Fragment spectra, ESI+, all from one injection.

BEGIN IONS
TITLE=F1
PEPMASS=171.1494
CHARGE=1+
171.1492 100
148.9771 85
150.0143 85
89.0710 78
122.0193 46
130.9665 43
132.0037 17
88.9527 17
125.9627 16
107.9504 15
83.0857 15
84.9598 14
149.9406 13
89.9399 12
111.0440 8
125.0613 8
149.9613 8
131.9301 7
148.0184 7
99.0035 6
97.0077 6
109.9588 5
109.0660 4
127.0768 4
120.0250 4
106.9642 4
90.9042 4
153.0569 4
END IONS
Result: Ion formula probably C9H19N2O+. This scan alone may not settle the call. Much of the strong signal is not assigned to this ion. RT 1.1 min.

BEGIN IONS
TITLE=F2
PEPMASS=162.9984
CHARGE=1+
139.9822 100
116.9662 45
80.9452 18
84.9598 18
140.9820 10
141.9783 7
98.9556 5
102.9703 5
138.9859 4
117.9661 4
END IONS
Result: Likely inorganic or metal-containing ion. (p = 0.80). RT 1.1 min.

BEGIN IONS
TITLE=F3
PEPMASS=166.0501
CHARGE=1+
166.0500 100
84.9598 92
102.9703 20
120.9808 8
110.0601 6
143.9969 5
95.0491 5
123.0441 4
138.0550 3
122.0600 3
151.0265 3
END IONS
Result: Reads as calcium adduct ion (CaC2H12N3O3+). (p = 0.59). RT 1.1 min.

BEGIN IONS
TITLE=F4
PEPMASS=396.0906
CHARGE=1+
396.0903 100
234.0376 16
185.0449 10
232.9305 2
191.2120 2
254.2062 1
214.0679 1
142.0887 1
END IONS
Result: [M+Na]+ of C15H19NO10; a weak lead is DIMBOA + O-Hex, COc1ccc2c(c1)OC(OC1OC(CO)C(O)C(O)C1O)C(=O)N2O or something close to it. (p = 0.65). RT 1.1 min.
Peaks: m/z 185.0449 C8H9O5+; m/z 214.0679 C7H13NNaO5+; m/z 234.0376 C9H9NNaO5+; m/z 396.0903 precursor
Possible structures for C15H19NO10 [M+Na]+ (probability): DIMBOA + O-Hex, COc1ccc2c(c1)OC(OC1OC(CO)C(O)C(O)C1O)C(=O)N2O, p=0.65; not listed, p=0.35

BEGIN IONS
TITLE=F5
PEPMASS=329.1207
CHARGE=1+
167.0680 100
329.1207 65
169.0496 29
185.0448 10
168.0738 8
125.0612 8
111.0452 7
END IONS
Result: Likely formula C13H22O8 ([M+Na]+, ion C13H22NaO8+). (p = 0.72). RT 1.1 min.
Peaks: m/z 167.0680 C7H12NaO3+; m/z 169.0496 C8H9O4+; m/z 185.0448 C8H9O5+; m/z 329.1207 precursor

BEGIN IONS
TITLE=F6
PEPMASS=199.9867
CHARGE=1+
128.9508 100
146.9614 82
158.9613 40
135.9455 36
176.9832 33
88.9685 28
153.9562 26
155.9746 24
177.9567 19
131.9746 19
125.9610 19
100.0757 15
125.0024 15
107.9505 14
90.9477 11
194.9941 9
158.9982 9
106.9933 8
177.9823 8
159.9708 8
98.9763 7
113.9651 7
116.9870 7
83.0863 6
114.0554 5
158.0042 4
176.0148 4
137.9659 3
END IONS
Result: Likely inorganic or metal-containing ion. (p = 0.80). RT 1.1 min.

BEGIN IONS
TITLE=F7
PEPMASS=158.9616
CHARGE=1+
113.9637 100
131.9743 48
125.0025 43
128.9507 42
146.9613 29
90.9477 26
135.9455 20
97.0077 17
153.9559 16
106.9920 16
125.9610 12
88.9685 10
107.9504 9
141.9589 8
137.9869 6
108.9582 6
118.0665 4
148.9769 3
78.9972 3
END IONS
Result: Likely inorganic or metal-containing ion. (p = 0.80). RT 1.1 min.

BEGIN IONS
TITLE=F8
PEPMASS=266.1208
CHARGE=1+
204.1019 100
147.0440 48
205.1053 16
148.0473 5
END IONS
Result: Likely formula C14H20NO2S ([M]+, ion C14H20NO2S+). (p = 0.87). RT 1.2 min.
Peaks: m/z 147.0440 C9H7O2+; m/z 204.1019 C12H14NO2+ (C2H6S lost)
Possible structures for C14H20NO2S [M]+ (probability): C[S+](C)CCCNC(=O)C=Cc1ccc(O)cc1 (in silico), p=0.24; not listed, p=0.76

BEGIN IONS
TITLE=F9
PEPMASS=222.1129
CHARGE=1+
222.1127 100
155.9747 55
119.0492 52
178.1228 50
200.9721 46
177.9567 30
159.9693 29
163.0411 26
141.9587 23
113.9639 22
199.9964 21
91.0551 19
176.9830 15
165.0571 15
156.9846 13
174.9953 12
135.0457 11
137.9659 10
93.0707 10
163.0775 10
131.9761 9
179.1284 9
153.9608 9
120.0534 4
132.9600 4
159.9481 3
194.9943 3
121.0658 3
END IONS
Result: The ion is C12H16NO3+. Much of the strong signal is not assigned to this ion. RT 1.2 min.

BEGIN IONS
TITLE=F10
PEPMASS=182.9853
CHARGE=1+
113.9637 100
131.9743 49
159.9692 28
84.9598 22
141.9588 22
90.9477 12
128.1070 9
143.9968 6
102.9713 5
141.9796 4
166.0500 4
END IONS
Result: Likely inorganic or metal-containing ion. (p = 0.80). RT 1.2 min.

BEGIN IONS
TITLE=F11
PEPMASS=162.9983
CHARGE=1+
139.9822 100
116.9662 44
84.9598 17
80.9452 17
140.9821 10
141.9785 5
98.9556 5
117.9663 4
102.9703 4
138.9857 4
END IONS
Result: Likely inorganic or metal-containing ion. (p = 0.80). RT 1.2 min.

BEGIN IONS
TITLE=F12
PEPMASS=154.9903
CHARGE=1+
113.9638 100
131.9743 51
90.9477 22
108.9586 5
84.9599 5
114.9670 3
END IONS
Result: Likely inorganic or metal-containing ion. (p = 0.80). RT 1.2 min.

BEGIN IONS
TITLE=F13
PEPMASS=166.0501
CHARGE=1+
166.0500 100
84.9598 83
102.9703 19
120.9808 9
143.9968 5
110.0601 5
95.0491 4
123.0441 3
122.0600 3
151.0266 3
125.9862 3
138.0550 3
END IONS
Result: Reads as calcium adduct ion (CaC2H12N3O3+). (p = 0.59). RT 1.2 min.

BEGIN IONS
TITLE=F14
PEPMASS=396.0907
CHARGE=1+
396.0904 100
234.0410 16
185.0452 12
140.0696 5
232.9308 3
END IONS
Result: Ion formula probably C15H19NNaO10+. RT 1.2 min.

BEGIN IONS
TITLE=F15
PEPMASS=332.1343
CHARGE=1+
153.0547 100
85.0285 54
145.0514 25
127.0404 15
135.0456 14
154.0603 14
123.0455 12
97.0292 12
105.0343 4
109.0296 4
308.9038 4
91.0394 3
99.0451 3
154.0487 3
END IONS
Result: Likely formula C14H21NO8 ([M+H]+, ion C14H22NO8+). This scan alone may not settle the call. (p = 0.80). RT 1.2 min.
Peaks: m/z 85.0285 C4H5O2+; m/z 97.0292 C5H5O2+; m/z 145.0514 C9H7NO+•; m/z 153.0547 C8H9O3+

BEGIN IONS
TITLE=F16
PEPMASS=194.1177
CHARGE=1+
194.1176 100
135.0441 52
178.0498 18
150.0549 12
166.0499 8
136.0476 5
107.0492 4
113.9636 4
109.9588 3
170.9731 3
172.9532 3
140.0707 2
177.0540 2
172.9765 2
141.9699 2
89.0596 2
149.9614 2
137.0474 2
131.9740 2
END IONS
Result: Likely formula C11H15NO2 ([M+H]+, ion C11H16NO2+). (p = 0.72). RT 1.2 min.
Peaks: m/z 107.0492 C7H7O+ (C4H9NO lost); m/z 135.0441 C8H7O2+ (C3H9N lost); m/z 140.0707 C7H10NO2+ (C4H6 lost); m/z 150.0549 C8H8NO2+ (C3H8 lost); m/z 194.1176 precursor

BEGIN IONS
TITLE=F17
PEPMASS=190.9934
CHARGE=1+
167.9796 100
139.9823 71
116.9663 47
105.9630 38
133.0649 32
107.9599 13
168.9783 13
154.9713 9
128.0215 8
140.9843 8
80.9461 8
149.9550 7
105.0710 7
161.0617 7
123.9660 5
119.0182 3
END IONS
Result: Likely inorganic or metal-containing ion. (p = 0.80). RT 1.3 min.

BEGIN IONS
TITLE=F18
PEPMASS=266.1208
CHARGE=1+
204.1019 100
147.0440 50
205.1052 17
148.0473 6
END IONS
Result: Likely formula C14H20NO2S ([M]+, ion C14H20NO2S+). (p = 0.87). RT 1.3 min.
Peaks: m/z 147.0440 C9H7O2+; m/z 204.1019 C12H14NO2+ (C2H6S lost)
Possible structures for C14H20NO2S [M]+ (probability): C[S+](C)CCCNC(=O)C=Cc1ccc(O)cc1 (in silico), p=0.24; not listed, p=0.76

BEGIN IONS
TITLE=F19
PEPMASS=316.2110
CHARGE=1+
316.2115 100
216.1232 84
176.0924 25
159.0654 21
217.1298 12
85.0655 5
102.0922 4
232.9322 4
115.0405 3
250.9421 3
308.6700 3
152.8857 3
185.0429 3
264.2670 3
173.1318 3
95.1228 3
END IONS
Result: Tentatively COC(=O)CCC(=O)OCCN1C(C)(C)CC(O)CC1(C)C (C16H29NO5, [M+H]+). (p = 0.63). RT 1.3 min.
Peaks: m/z 85.0655 C5H9O+; m/z 102.0922 C5H12NO+; m/z 159.0654 C7H11O4+; m/z 176.0924 C7H14NO4+; m/z 216.1232 C10H18NO4+; m/z 316.2115 precursor
Possible structures for C16H29NO5 [M+H]+ (probability): COC(=O)CCC(=O)OCCN1C(C)(C)CC(O)CC1(C)C, p=0.63; C=C(CC(=O)OC)OOCCN1C(C)(C)CC(O)CC1(C)C, p=0.06; COC(=O)CCC(=O)OCCN1C(C)(C)CCC(O)C1(C)C, p=0.03; not listed, p=0.28

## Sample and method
Organism: Zea mays
MS platform: Q-Exactive
Preparation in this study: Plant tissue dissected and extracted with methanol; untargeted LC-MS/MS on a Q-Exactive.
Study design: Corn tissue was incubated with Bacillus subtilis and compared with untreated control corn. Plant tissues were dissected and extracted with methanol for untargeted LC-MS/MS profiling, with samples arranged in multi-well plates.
Extract: methanol
Material: corn plant tissue
Treatment: untreated control
Study: Corn-Bacillus Interaction V
Keywords: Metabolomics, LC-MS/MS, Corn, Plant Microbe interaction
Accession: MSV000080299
